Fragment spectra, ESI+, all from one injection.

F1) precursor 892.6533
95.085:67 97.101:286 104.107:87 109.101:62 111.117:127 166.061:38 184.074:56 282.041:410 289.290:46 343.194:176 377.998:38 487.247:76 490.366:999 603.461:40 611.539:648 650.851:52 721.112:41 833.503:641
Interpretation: Low-mass fragments fit 111.117 C8H15+, 104.107 C5H14NO+, 97.101 C7H13+. Retention time: 20.1 min.

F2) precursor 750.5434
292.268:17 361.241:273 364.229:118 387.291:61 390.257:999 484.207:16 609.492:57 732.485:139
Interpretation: C43H77NO7P+; most likely C43H76NO7P as [M+H]+. No structure assigned. A better scan would help confirm this. Retention time: 20.2 min.

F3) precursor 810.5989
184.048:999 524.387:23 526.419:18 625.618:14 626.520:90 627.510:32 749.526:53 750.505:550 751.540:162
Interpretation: Tentative composition C46H85NO8P+. Retention time: 20.8 min.

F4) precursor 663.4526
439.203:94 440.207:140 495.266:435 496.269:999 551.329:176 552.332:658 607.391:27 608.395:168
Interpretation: Main product ions: 551.329 C34H48O4P+, 495.266 C30H40O4P+. Likely Tris(2,4-di-tert-butylphenyl)phosphate, CC(C)(C)c1ccc(OP(=O)(Oc2ccc(C(C)(C)C)cc2C(C)(C)C)Oc2ccc(C(C)(C)C)cc2C(C)(C)C)c(C(C)(C)C)c1 (C42H63O4P, [M+H]+). Retention time: 21.0 min.

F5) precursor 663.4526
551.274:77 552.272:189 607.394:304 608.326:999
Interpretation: Tentative composition C42H64O4P+. Much of the strong signal is not assigned to this ion. Retention time: 21.0 min.

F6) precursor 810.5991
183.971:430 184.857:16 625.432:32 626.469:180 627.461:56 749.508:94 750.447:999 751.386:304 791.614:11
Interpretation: The ion is C46H85NO8P+. A better scan would help confirm this. Much of the strong signal is not assigned to this ion. Retention time: 21.1 min.

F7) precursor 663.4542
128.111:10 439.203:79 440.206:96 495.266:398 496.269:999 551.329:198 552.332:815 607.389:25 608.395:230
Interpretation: Main product ions: 551.329 C34H48O4P+, 495.266 C30H40O4P+, 439.203 C26H32O4P+. Likely Tris(2,4-di-tert-butylphenyl)phosphate, CC(C)(C)c1ccc(OP(=O)(Oc2ccc(C(C)(C)C)cc2C(C)(C)C)Oc2ccc(C(C)(C)C)cc2C(C)(C)C)c(C(C)(C)C)c1 (C42H63O4P, [M+H]+). Retention time: 21.1 min.

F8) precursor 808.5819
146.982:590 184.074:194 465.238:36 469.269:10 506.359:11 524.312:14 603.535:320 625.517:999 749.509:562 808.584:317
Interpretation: Assigned ions: 749.509 C41H75NaO8P+, 146.982 C2H5NaO4P+. Tentative composition C44H84NNaO8P+. Likely class: Glycerophospholipids. Retention time: 21.2 min.

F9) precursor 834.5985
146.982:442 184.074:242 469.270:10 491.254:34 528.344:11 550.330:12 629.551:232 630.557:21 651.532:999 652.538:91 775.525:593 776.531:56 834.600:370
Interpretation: Fragments: 775.525 C43H77NaO8P+, 146.982 C2H5NaO4P+. Tentative composition C46H86NNaO8P+. Likely class: Glycerophospholipids. Retention time: 21.3 min.

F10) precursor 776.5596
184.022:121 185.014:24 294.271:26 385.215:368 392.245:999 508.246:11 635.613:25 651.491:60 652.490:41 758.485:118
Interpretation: The ion is C45H79NO7P+. A better scan would help confirm this. Retention time: 21.4 min.

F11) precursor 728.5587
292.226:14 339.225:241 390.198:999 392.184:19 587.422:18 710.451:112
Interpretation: Tentative composition C41H79NO7P+. Retention time: 21.8 min.

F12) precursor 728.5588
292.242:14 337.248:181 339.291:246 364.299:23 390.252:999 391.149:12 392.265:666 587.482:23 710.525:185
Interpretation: Tentative composition C41H79NO7P+. Likely class: Glycerophospholipids. Retention time: 22.0 min.

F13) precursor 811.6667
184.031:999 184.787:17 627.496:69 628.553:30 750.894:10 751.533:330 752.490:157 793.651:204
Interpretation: Probably SM 42:3;O2, C47H91N2O6P, as [M+H]+. A better scan would help confirm this. Retention time: 22.1 min.

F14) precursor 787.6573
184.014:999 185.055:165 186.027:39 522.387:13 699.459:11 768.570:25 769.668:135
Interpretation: Tentative composition C45H90N2O6P+. The selected precursor is its M+2 isotope peak. Retention time: 22.2 min.

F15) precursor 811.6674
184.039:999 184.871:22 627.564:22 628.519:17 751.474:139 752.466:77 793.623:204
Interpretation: Probably SM 42:3;O2, C47H91N2O6P, as [M+H]+. A better scan would help confirm this. Retention time: 22.3 min.

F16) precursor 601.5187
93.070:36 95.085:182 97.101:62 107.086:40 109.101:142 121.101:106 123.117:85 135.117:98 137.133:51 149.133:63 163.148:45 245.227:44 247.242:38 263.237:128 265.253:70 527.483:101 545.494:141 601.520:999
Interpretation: Peaks explained: 109.101 C8H13+, 95.085 C7H11+. Tentative composition C39H69O4+. Retention time: 22.3 min.

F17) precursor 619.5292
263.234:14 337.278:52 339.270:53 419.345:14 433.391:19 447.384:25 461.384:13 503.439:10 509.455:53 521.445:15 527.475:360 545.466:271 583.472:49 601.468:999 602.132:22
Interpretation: The ion is C39H71O5+. A better scan would help confirm this. Much of the strong signal is not assigned to this ion. Retention time: 22.3 min.

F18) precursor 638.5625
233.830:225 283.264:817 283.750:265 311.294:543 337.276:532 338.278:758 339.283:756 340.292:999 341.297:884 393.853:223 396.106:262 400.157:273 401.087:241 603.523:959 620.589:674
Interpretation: Tentative composition C39H74NO5+. The selected precursor is its M+2 isotope peak. Retention time: 22.4 min.

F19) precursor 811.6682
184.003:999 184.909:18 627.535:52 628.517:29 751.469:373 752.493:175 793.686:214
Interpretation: The ion is C47H92N2O6P+. A better scan would help confirm this. Retention time: 22.5 min.

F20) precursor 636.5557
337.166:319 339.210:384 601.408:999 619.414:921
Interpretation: The ion is C39H74NO5+. A better scan would help confirm this. Much of the strong signal is not assigned to this ion. Retention time: 22.5 min.

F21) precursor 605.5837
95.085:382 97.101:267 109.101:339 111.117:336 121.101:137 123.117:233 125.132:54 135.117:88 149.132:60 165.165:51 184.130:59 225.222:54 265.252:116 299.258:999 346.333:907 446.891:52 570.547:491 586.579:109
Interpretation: Losses from the precursor: H2O + NH3 to 570.547. Low-mass fragments fit 111.117 C8H15+, 109.101 C8H13+, 95.085 C7H11+. Retention time: 22.5 min.

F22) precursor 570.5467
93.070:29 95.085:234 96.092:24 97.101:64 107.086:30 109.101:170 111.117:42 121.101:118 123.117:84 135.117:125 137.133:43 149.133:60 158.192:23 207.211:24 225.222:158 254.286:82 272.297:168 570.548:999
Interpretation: Tentative composition C35H72NO4+. A better scan would help confirm this. Retention time: 22.5 min.

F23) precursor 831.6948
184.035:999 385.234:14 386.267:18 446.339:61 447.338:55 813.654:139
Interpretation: Tentative composition C47H96N2O7P+. Another ion of the same compound would help confirm this. Retention time: 22.6 min.

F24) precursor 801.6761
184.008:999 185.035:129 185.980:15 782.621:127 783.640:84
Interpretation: A weak lead: SM 41:2;O2, C46H91N2O6P, [M+H]+. The selected precursor is its M+2 isotope peak. Retention time: 23.0 min.

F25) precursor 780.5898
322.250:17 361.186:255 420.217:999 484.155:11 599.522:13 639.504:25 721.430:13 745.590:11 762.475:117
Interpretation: The ion is C45H83NO7P+. A better scan would help confirm this. Retention time: 23.0 min.

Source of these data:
Source: Homo sapiens
Acquired on: LTQ Velos ETD
Material: blood plasma
Method: LC-MS/MS lipidomics positive mode
Clinical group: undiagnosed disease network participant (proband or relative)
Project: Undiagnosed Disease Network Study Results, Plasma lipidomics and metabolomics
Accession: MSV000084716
